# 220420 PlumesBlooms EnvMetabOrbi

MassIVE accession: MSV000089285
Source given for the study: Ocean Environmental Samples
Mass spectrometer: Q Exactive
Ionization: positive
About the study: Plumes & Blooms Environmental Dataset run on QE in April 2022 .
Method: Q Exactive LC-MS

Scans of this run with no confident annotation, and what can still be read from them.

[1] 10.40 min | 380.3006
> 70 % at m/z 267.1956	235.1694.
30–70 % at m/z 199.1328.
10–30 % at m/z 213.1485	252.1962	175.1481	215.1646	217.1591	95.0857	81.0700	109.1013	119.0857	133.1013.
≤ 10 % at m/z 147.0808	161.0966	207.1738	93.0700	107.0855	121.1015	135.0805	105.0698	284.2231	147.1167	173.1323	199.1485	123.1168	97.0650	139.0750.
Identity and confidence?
Ion C19H42NO6+, likely [M+NH4]+ of C19H38O6; structure open. This scan alone may not settle the call. (p = 0.71).
Peak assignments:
m/z 81.0700 C6H9+
m/z 93.0700 C7H9+
m/z 95.0857 C7H11+
m/z 97.0650 C6H9O+
m/z 105.0698 C8H9+
m/z 107.0855 C8H11+
m/z 109.1013 C8H13+
m/z 119.0857 C9H11+
m/z 121.1015 C9H13+
m/z 123.1168 C9H15+
m/z 133.1013 C10H13+
m/z 135.0805 C9H11O+
m/z 139.0750 C8H11O2+
m/z 147.0808 C10H11O+
m/z 147.1167 C11H15+
m/z 161.0966 C11H13O+
m/z 173.1323 C13H17+
m/z 175.1481 C13H19+
m/z 199.1328 C11H19O3+
m/z 199.1485 C15H19+
m/z 207.1738 C14H23O+
m/z 267.1956 C16H27O3+
m/z 284.2231 C16H30NO3+ (loss of C3H12O3)

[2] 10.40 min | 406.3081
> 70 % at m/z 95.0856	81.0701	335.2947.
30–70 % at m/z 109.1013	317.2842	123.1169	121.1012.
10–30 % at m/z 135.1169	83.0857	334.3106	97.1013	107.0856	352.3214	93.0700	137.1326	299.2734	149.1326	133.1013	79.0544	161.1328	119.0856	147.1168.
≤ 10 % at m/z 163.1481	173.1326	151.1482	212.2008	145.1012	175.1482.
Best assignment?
Fragments with one fitting formula: 173.1326 C13H17+, 163.1481 C12H19+, 161.1328 C12H17+, 151.1482 C11H19+, 149.1326 C11H17+, 147.1168 C11H15+, 145.1012 C11H13+, 137.1326 C10H17+, 135.1169 C10H15+, 133.1013 C10H13+, 123.1169 C9H15+, 121.1012 C9H13+, 119.0856 C9H11+, 109.1013 C8H13+, 107.0856 C8H11+, 97.1013 C7H13+, 95.0856 C7H11+, 93.0700 C7H9+, 83.0857 C6H11+, 81.0701 C6H9+, 79.0544 C6H7+. Ranked ion formulas (unconfirmed): C21H45NO4P+ (score 0.47, explains 92%).

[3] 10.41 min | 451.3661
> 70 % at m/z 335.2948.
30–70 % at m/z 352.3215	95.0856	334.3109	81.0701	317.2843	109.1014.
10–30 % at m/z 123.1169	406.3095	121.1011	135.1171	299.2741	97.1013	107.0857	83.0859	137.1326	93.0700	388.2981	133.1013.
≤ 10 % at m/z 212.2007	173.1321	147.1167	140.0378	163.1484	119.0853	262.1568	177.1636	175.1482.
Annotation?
Mass differences fit C2H7N to 406.3095. Fragments with one fitting formula: 173.1321 C13H17+, 163.1484 C12H19+, 147.1167 C11H15+, 137.1326 C10H17+, 135.1171 C10H15+, 133.1013 C10H13+, 123.1169 C9H15+, 121.1011 C9H13+, 119.0853 C9H11+, 109.1014 C8H13+, 107.0857 C8H11+, 97.1013 C7H13+, 95.0856 C7H11+, 93.0700 C7H9+, 83.0859 C6H11+, 81.0701 C6H9+.

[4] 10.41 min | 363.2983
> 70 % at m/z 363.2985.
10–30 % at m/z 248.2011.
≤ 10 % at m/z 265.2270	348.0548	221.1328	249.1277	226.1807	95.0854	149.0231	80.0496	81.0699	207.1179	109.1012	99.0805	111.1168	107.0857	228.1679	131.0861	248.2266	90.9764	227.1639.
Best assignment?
Ion formula C20H40N2NaO2+; adduct and structure open. Another ion of the same compound would help confirm this.

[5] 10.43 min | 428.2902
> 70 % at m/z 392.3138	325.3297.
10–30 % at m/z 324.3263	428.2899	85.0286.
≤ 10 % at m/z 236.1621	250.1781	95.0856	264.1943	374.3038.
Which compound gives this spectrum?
Mass differences fit HCl to 392.3138. Fragments with one fitting formula: 85.0286 C4H5O2+.

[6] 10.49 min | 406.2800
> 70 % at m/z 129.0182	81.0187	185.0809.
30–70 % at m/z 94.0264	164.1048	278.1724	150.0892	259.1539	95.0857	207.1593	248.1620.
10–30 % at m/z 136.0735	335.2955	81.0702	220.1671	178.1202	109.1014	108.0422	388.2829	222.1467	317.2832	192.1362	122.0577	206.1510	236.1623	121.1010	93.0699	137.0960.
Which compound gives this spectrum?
Ion C20H40NO7+, likely [M+NH4]+ of C20H36O7; structure open. This scan alone may not settle the call. (p = 0.93).
Peak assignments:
m/z 81.0187 CH5O4+
m/z 81.0702 C6H9+
m/z 93.0699 C7H9+
m/z 95.0857 C7H11+
m/z 109.1014 C8H13+
m/z 121.1010 C9H13+
m/z 129.0182 C5H5O4+
m/z 137.0960 C9H13O+
m/z 185.0809 C9H13O4+
m/z 207.1593 C10H23O4+
m/z 259.1539 C13H23O5+

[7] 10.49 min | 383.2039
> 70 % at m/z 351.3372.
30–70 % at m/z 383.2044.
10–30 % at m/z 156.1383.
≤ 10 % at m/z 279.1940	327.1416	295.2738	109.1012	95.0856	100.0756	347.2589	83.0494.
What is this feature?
Ion formula C18H32NaO7+; adduct and structure open. Another ion of the same compound would help confirm this.

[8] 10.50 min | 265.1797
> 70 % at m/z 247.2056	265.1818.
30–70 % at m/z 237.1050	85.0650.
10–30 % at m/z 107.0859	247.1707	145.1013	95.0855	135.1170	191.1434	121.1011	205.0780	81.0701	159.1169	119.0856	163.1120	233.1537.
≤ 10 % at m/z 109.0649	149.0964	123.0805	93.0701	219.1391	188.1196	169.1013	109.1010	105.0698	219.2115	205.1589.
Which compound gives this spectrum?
Mass differences fit CH4O to 233.1537. Fragments with one fitting formula: 163.1120 C11H15O+, 159.1169 C12H15+, 149.0964 C10H13O+, 145.1013 C11H13+, 135.1170 C10H15+, 123.0805 C8H11O+, 121.1011 C9H13+, 119.0856 C9H11+, 109.1010 C8H13+, 109.0649 C7H9O+, 107.0859 C8H11+, 105.0698 C8H9+, 95.0855 C7H11+, 93.0701 C7H9+, 85.0650 C5H9O+, 81.0701 C6H9+.

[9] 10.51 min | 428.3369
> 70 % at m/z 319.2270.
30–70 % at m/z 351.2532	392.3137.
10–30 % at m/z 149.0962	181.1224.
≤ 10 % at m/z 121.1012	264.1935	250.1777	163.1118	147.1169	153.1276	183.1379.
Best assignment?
Tentative composition C24H46NO5+. This spectrum alone may not be enough to confirm it.

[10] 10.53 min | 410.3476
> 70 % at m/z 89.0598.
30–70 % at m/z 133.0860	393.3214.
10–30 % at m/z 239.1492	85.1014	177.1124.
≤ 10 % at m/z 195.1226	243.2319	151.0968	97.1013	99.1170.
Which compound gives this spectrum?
Tentatively 2-[2-[2-[2-(2-undecoxyethoxy)ethoxy]ethoxy]ethoxy]ethanol, CCCCCCCCCCCOCCOCCOCCOCCOCCO or a related isomer (C21H44O6, [M+NH4]+). Likely class: Organooxygen compounds. (p = 0.66).
Peak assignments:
m/z 85.1014 C6H13+
m/z 151.0968 C6H15O4+
m/z 195.1226 C8H19O5+
m/z 239.1492 C10H23O6+
m/z 393.3214 C21H45O6+ (loss of NH3)
Structure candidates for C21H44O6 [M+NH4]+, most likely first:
2-[2-[2-[2-(2-undecoxyethoxy)ethoxy]ethoxy]ethoxy]ethanol, CCCCCCCCCCCOCCOCCOCCOCCOCCO: 66%
CC(C)CCCCCCCCOCCOCCOCCOCCOCCO: 5%
none of these: 29%

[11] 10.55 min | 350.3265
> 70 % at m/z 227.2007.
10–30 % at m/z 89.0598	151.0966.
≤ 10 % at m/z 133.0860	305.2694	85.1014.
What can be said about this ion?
Ion formula C19H44NO4+; adduct and structure open. This scan alone may not settle the call. Much of the strong signal is not assigned to this ion.

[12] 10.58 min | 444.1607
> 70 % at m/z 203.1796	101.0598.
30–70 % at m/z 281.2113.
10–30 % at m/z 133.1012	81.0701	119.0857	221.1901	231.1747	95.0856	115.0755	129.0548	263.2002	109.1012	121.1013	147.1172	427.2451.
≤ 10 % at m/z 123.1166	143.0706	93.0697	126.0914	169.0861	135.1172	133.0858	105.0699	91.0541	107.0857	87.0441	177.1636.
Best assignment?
Fragments with one fitting formula: 169.0861 C9H13O3+, 147.1172 C11H15+, 143.0706 C7H11O3+, 135.1172 C10H15+, 133.1012 C10H13+, 133.0858 C6H13O3+, 129.0548 C6H9O3+, 126.0914 C7H12NO+, 123.1166 C9H15+, 121.1013 C9H13+, 119.0857 C9H11+, 115.0755 C6H11O2+, 109.1012 C8H13+, 107.0857 C8H11+, 105.0699 C8H9+, 101.0598 C5H9O2+, 95.0856 C7H11+, 93.0697 C7H9+, 91.0541 C7H7+, 87.0441 C4H7O2+, 81.0701 C6H9+.

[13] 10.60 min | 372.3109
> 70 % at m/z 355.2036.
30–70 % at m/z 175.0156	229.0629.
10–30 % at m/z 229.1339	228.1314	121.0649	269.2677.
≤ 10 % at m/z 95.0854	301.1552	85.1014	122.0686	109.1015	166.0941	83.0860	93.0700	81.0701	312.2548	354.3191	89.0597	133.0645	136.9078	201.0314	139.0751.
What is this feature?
Ion formula C21H42NO4+; adduct and structure open. This scan alone may not settle the call. Much of the strong signal is not assigned to this ion.

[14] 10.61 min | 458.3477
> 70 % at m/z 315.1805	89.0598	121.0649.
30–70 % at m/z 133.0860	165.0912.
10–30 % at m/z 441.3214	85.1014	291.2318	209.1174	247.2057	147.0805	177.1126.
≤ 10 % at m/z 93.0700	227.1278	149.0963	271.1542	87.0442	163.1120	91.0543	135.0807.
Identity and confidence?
Tentatively CCCCCCCCCc1ccc(OCCOCCOCCOCCOCCO)cc1 or a related isomer (C25H44O6, [M+NH4]+). Likely class: Benzene and substituted derivatives. (p = 0.51).
Peak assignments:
m/z 85.1014 C6H13+
m/z 87.0442 C4H7O2+
m/z 93.0700 C7H9+
m/z 121.0649 C8H9O+
m/z 147.0805 C10H11O+
m/z 149.0963 C10H13O+
m/z 163.1120 C11H15O+
m/z 165.0912 C10H13O2+
m/z 209.1174 C12H17O3+
m/z 227.1278 C12H19O4+
m/z 247.2057 C17H27O+
m/z 271.1542 C14H23O5+
m/z 315.1805 C16H27O6+
m/z 441.3214 C25H45O6+ (loss of NH3)
Structure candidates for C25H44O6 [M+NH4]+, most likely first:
CCCCCCC(C)(C)c1ccc(OCCOCCOCCOCCOCCO)cc1: 28%
CCCCCCCCCc1ccc(OCCOCCOCCOCCOCCO)cc1: 14%
none of these: 58%

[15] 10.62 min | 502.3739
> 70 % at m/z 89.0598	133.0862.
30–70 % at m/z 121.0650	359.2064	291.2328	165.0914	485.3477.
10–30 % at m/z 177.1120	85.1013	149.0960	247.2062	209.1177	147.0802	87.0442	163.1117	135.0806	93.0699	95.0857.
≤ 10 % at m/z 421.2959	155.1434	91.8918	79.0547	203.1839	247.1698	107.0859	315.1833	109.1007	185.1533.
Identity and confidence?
Tentatively CCCCCCCCCc1ccc(OCCOCCOCCOCCOCCOCCO)cc1 or a related isomer (C27H48O7, [M+NH4]+). Likely class: Benzene and substituted derivatives. (p = 0.51).
Peak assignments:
m/z 79.0547 C6H7+
m/z 85.1013 C6H13+
m/z 87.0442 C4H7O2+
m/z 93.0699 C7H9+
m/z 95.0857 C7H11+
m/z 107.0859 C8H11+
m/z 109.1007 C8H13+
m/z 121.0650 C8H9O+
m/z 135.0806 C9H11O+
m/z 147.0802 C10H11O+
m/z 149.0960 C10H13O+
m/z 155.1434 C10H19O+
m/z 163.1117 C11H15O+
m/z 165.0914 C10H13O2+
m/z 185.1533 C11H21O2+
m/z 209.1177 C12H17O3+
m/z 247.1698 C16H23O2+
m/z 247.2062 C17H27O+
m/z 359.2064 C18H31O7+
m/z 421.2959 C25H41O5+ (loss of C2H11NO2)
m/z 485.3477 C27H49O7+ (loss of NH3)
Structure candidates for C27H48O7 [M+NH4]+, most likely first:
CCCCCCC(C)(C)c1ccc(OCCOCCOCCOCCOCCOCCO)cc1: 21%
CCCCCCCCCc1ccc(OCCOCCOCCOCCOCCOCCO)cc1: 14%
none of these: 65%

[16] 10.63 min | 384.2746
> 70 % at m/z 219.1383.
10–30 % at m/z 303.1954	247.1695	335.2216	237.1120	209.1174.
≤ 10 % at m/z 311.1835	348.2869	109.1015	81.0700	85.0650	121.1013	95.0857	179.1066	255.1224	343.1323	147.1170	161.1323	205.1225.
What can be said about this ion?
Ion C21H38NO5+, likely [M+NH4]+ of C21H34O5; structure open. Much of the strong signal is not assigned to this ion.

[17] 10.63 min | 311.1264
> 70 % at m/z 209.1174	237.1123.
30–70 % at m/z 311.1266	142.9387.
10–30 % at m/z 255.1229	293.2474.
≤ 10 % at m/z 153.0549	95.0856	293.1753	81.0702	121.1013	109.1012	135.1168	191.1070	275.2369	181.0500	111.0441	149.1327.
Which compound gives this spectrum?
Fragments with one fitting formula: 153.0549 C8H9O3+, 121.1013 C9H13+, 109.1012 C8H13+, 95.0856 C7H11+, 81.0702 C6H9+.

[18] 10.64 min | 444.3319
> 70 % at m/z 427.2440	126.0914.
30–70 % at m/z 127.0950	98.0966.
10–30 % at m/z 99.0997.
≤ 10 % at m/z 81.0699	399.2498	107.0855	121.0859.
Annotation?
Ion formula C24H46NO6+; adduct and structure open. This scan alone may not settle the call. Much of the strong signal is not assigned to this ion.

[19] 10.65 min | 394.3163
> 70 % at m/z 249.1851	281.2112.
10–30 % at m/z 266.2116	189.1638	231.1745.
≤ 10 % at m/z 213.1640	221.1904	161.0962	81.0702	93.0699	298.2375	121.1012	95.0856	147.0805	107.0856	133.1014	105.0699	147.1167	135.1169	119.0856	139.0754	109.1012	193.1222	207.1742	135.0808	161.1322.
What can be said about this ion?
Ion formula C20H44NO6+; adduct and structure open. This scan alone may not settle the call. Much of the strong signal is not assigned to this ion.
